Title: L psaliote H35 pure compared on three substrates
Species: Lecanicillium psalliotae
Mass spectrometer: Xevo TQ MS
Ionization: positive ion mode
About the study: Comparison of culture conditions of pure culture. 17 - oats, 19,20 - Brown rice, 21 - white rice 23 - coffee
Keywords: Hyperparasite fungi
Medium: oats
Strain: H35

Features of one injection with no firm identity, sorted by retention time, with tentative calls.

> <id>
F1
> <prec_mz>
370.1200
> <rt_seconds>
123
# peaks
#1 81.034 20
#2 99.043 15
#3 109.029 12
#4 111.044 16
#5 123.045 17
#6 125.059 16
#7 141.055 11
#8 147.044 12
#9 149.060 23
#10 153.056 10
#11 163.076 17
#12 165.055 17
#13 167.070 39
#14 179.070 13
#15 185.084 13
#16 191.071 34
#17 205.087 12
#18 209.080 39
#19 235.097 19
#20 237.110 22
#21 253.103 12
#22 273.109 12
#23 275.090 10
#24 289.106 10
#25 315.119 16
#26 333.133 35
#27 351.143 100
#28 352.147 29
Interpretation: By mass alone: 153.056 C8H9O3+, 141.055 C7H9O3+, 123.045 C7H7O2+, 109.029 C6H5O2+, 81.034 C5H5O+. No formula scored well. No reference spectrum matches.

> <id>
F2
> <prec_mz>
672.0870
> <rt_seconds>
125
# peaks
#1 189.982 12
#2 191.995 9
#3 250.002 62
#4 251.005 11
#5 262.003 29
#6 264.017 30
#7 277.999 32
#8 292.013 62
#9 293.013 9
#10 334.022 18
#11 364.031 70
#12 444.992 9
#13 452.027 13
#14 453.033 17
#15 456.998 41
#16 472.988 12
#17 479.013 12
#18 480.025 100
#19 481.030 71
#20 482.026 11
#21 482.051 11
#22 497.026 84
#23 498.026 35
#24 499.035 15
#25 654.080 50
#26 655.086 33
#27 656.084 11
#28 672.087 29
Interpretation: Formula candidates: C26H26NO18S+ (score 0.42, explains 100%). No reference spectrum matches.

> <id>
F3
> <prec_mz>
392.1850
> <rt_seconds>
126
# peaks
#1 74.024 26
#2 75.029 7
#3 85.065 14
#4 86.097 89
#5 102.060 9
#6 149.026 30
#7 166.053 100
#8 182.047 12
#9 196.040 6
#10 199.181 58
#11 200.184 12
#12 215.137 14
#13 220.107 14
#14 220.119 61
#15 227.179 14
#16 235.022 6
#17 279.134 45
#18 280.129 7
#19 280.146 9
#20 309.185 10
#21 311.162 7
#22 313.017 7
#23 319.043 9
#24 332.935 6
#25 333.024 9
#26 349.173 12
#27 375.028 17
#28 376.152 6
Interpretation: By mass alone: 86.097 C5H12N+, 74.024 C2H4NO2+. Possible markers: 86.097 (leucine or isoleucine immonium). No formula scored well. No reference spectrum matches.

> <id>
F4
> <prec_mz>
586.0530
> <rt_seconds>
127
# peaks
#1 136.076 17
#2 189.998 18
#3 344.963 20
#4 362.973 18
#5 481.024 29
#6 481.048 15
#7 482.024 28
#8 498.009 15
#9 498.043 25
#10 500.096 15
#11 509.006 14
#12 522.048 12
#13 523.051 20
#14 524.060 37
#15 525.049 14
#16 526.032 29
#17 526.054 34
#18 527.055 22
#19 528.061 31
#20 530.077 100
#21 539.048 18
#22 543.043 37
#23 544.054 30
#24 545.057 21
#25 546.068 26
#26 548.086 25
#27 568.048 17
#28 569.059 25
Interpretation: Mass differences fit C2H4O2 to 526.032. By mass alone: 136.076 C8H10NO+. Possible markers: 136.076 (tyrosine immonium). No formula scored well. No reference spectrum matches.

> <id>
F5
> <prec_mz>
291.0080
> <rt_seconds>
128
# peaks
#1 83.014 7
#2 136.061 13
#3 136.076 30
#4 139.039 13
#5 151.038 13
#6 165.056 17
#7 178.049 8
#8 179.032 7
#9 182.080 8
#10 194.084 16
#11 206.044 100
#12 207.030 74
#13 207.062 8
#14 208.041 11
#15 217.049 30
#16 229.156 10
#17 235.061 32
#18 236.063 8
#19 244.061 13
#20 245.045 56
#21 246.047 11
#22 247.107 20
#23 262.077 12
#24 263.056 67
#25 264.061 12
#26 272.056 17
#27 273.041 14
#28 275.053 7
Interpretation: No formula scored well. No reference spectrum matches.

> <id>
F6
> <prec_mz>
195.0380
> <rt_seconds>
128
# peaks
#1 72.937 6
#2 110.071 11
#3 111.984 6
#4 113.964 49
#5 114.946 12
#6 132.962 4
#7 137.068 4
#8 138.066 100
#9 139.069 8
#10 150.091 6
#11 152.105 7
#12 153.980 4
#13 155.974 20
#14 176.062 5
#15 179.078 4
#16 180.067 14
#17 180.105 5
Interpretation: No formula scored well. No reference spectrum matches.

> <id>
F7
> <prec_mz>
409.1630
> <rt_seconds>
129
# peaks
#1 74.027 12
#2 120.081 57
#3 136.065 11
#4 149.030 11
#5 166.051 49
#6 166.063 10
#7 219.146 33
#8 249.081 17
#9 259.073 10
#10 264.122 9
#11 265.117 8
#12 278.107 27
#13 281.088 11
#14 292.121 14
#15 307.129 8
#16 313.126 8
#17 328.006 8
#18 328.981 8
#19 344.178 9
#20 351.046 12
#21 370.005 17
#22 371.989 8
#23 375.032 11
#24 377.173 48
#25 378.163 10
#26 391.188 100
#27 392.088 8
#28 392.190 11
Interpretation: By mass alone: 120.081 C8H10N+. Possible markers: 120.081 (phenylalanine immonium). No formula scored well. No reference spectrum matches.

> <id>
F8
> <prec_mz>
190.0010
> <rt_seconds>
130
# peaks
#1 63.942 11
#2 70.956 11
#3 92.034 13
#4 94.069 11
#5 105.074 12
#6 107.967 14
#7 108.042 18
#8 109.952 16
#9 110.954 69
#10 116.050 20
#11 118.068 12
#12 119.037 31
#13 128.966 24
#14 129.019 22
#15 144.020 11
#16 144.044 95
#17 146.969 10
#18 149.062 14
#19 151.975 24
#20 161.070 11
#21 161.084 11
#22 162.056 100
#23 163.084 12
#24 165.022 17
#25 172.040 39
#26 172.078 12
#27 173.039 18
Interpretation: No formula scored well. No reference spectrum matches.
